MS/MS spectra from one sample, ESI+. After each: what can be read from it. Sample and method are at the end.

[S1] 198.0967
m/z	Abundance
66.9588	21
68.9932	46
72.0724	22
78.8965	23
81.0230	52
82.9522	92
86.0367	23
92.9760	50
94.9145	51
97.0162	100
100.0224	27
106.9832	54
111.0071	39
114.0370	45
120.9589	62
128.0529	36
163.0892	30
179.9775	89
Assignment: Unknown. The spectrum may be mixed. Elutes at 19.8 min. CE 35.

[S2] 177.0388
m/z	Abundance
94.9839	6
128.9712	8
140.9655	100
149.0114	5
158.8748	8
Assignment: Reads as inorganic or metal-containing ion. Confidence 0.65. Elutes at 19.6 min. CE 35.

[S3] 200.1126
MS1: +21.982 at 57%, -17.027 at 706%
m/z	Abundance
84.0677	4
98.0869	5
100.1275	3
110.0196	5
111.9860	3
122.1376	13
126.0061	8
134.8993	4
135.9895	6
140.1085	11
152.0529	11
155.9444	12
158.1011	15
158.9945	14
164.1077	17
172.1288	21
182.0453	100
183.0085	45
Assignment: Mass differences fit C2H2O to 158.1011. Elutes at 21.4 min. CE 35.

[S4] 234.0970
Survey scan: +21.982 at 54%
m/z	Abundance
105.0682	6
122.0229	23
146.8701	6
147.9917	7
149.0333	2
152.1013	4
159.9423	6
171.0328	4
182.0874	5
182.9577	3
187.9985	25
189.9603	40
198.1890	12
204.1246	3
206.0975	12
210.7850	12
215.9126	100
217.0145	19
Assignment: Tentative composition C9H16NO6+. This ion alone may not settle the call. Much of the strong signal is not assigned to this ion. Elutes at 16.3 min. CE 35.

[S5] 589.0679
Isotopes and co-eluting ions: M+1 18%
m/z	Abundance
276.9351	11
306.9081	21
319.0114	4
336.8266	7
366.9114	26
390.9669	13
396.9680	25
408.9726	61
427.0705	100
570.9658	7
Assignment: Reads as inorganic or metal-containing ion. Confidence 0.65. Elutes at 16.3 min. CE 35.

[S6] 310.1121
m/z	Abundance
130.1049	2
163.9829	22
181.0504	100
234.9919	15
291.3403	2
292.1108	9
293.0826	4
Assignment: No annotation. The spectrum may be mixed. Elutes at 18.3 min. CE 35.

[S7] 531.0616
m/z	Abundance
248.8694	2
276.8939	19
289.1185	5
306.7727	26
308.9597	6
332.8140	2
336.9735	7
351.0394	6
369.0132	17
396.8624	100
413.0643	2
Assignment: Reads as inorganic or metal-containing ion. Confidence 0.65. Elutes at 17.6 min. CE 35.

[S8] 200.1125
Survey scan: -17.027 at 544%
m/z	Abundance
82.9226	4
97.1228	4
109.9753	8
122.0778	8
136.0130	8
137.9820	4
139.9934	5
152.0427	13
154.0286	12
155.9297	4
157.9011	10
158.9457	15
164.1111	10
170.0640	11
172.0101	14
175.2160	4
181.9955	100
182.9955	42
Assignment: Tentative composition C6H18NO6+. This ion alone may not settle the call. Much of the strong signal is not assigned to this ion. Elutes at 18.2 min. CE 35.

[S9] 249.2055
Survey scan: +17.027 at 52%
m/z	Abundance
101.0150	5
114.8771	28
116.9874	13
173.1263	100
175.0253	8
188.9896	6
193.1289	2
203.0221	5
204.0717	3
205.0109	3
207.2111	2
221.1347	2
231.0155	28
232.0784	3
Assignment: The ion is C13H29O4+. A better scan would help confirm this. Much of the strong signal is not assigned to this ion. Elutes at 20.3 min. CE 35.

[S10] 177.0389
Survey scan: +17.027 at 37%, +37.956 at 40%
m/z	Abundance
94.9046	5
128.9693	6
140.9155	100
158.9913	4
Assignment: The ion is C6H9O6+. A better scan would help confirm this. Much of the strong signal is not assigned to this ion. Elutes at 18.5 min. CE 35.

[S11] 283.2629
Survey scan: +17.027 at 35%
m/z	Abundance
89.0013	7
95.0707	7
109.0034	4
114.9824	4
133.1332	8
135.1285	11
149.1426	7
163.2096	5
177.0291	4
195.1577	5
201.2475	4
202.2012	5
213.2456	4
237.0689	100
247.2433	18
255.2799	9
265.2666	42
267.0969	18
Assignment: Tentative composition C18H35O2+. Much of the strong signal is not assigned to this ion. Elutes at 17.7 min. CE 35.

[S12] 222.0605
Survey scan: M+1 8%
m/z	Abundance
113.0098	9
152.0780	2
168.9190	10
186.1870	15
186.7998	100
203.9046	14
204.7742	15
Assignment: Tentative composition C7H12NO7+. A better scan would help confirm this. Much of the strong signal is not assigned to this ion. Elutes at 20.8 min. CE 35.

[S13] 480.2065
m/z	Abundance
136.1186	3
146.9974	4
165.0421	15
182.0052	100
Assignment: No confident match or formula. The spectrum may be mixed. Elutes at 20.1 min. CE 35.

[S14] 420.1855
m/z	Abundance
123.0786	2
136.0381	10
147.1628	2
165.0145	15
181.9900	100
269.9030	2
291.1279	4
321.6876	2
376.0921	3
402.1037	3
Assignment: Unknown. Elutes at 19.5 min. CE 35.

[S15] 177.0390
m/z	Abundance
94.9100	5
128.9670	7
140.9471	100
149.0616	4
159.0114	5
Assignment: Tentative composition C6H9O6+. Much of the strong signal is not assigned to this ion. The spectrum may be mixed. Elutes at 17.2 min. CE 35.

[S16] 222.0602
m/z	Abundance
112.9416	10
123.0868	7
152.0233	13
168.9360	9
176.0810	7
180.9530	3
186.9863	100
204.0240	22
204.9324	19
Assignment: Tentative composition C7H12NO7+. A better scan would help confirm this. Much of the strong signal is not assigned to this ion. Elutes at 21.4 min. CE 35.

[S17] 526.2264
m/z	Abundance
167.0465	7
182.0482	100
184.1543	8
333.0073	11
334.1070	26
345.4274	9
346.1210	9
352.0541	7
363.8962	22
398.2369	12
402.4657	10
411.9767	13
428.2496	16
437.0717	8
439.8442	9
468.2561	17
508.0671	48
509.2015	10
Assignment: Unassigned. The spectrum may be mixed. Elutes at 21.3 min. CE 35.

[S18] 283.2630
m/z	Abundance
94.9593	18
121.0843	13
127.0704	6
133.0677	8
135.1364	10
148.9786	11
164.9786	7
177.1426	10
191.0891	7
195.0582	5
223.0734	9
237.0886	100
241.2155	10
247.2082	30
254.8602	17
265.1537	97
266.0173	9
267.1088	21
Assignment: Tentative composition C18H35O2+. Much of the strong signal is not assigned to this ion. Elutes at 19.4 min. CE 35.

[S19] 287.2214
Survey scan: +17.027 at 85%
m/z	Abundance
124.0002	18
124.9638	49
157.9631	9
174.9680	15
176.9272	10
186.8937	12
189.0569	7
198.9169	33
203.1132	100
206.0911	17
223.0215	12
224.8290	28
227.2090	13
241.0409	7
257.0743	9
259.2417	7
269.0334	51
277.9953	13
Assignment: Tentative composition C16H31O4+. Much of the strong signal is not assigned to this ion. Elutes at 18.7 min. CE 35.

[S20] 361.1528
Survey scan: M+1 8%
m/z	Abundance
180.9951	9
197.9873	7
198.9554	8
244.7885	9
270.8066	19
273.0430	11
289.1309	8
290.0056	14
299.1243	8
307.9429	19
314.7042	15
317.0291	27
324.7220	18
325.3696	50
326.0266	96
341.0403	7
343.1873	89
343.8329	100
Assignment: Tentative composition C12H26NO11+. The selected precursor is its M+1 isotope peak. Elutes at 17.2 min. CE 35.

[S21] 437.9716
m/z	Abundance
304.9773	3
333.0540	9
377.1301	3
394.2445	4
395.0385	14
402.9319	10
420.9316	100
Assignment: Reads as inorganic or metal-containing ion. A better scan would help confirm this. Confidence 0.78. Elutes at 21.0 min. CE 35.

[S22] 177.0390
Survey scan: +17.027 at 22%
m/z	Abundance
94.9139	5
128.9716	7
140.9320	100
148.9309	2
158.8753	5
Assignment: The ion is C6H9O6+. A better scan would help confirm this. Much of the strong signal is not assigned to this ion. Elutes at 18.0 min. CE 35.

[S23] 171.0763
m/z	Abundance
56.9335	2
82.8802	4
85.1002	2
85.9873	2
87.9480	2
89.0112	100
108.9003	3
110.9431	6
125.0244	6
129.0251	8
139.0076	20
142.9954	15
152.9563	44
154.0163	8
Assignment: Tentative composition C7H11N2O3+. Confidence 0.68. The spectrum may be mixed. Elutes at 18.9 min. CE 35.

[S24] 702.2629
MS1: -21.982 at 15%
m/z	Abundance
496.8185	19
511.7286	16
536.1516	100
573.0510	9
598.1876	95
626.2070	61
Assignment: Formula candidates: C31H44NO17+, score 0.14. Elutes at 17.9 min. CE 35.

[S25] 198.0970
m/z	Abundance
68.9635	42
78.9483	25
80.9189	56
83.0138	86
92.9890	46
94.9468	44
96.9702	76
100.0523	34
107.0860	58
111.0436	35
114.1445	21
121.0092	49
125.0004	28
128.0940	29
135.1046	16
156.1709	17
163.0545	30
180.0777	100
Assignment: Not annotated. The spectrum may be mixed. Elutes at 19.3 min. CE 35.

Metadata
Listed for the study as a whole: Petroselinum crispum, blank sample
MS platform: LTQ-FT (Thermo Fisher Scientific)
Sample: treatment: greenhouse grown, 34S labeled; cultivar: Paramount; tissue: shoot; organism: Petroselinum crispum
Data set: LC-MS analysis of parsley
